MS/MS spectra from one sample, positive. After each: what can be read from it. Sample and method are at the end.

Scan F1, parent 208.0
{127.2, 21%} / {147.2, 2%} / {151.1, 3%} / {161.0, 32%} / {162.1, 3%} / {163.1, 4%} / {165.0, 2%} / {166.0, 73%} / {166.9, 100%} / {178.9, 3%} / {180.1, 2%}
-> Likely inorganic or metal-containing ion. This scan alone may not settle the call. RT = 18.5 min

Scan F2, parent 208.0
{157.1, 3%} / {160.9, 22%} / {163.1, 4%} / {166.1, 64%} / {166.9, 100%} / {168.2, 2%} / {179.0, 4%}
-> Likely inorganic or metal-containing ion. This scan alone may not settle the call. RT = 18.5 min

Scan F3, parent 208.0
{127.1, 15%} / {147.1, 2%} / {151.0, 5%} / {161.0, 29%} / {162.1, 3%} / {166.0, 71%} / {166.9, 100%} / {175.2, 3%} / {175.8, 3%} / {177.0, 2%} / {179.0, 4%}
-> Likely inorganic or metal-containing ion. This scan alone may not settle the call. RT = 18.6 min

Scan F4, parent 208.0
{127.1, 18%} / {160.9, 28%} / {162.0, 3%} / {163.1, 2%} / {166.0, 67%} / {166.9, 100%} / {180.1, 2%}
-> Likely inorganic or metal-containing ion. This scan alone may not settle the call. RT = 18.6 min

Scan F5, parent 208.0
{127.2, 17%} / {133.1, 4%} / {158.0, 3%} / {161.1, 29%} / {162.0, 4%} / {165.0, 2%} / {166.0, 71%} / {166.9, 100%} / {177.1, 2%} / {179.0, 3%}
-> Likely inorganic or metal-containing ion. This scan alone may not settle the call. RT = 18.6 min

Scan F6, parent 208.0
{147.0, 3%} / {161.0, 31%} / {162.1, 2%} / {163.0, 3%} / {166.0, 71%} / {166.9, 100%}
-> Likely inorganic or metal-containing ion. This scan alone may not settle the call. RT = 18.6 min

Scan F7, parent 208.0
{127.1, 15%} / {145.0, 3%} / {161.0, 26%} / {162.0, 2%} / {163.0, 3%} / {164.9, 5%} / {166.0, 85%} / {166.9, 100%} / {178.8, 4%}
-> Likely inorganic or metal-containing ion. RT = 18.6 min

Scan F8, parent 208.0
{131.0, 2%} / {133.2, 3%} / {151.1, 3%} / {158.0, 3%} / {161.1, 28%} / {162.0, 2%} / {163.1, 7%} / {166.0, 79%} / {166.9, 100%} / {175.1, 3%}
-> Likely inorganic or metal-containing ion. This scan alone may not settle the call. RT = 18.6 min

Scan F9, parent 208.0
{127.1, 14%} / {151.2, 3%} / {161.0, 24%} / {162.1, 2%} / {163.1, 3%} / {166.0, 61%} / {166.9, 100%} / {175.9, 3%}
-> Likely inorganic or metal-containing ion. This scan alone may not settle the call. RT = 18.7 min

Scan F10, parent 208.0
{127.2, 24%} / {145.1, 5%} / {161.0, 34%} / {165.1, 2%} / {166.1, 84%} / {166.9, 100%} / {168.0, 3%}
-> Likely inorganic or metal-containing ion. This scan alone may not settle the call. RT = 18.7 min

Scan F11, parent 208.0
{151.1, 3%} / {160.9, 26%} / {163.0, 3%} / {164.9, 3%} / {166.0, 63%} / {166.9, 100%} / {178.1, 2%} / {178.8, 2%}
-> Likely inorganic or metal-containing ion. This scan alone may not settle the call. RT = 18.7 min

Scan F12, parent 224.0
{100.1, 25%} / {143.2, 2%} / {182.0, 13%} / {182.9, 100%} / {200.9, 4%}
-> Likely inorganic or metal-containing ion. This scan alone may not settle the call. RT = 18.7 min

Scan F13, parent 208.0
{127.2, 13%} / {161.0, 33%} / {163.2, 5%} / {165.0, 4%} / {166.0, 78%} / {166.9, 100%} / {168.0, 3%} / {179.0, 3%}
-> Likely inorganic or metal-containing ion. This scan alone may not settle the call. RT = 18.7 min

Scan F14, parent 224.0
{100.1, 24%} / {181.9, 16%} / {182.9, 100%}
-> Likely inorganic or metal-containing ion. RT = 18.7 min

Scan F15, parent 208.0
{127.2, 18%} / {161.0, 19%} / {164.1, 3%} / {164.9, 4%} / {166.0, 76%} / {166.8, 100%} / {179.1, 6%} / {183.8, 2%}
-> Likely inorganic or metal-containing ion. This scan alone may not settle the call. RT = 18.7 min

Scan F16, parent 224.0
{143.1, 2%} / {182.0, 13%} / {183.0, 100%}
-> Likely inorganic or metal-containing ion. RT = 18.7 min

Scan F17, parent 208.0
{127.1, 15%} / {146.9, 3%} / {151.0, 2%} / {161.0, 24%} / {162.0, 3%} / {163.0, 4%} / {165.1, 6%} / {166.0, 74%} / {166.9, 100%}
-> Likely inorganic or metal-containing ion. This scan alone may not settle the call. RT = 18.8 min

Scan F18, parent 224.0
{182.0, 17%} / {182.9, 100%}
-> Likely inorganic or metal-containing ion. RT = 18.8 min

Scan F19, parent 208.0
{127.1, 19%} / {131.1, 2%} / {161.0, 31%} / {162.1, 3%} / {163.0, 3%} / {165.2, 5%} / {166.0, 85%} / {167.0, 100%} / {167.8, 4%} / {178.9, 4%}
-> Likely inorganic or metal-containing ion. RT = 18.8 min

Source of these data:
Source: Thalassiosira pseudonana
Instrument: Thermo Scientific LTQ FT Ultra
Run details: extract: 90:10 water:acetonitrile; method: reverse phase LC, LTQ FT Ultra, ESI positive
Study: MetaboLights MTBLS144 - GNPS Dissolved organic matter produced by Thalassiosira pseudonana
Tags: Thalassiosira pseudonana
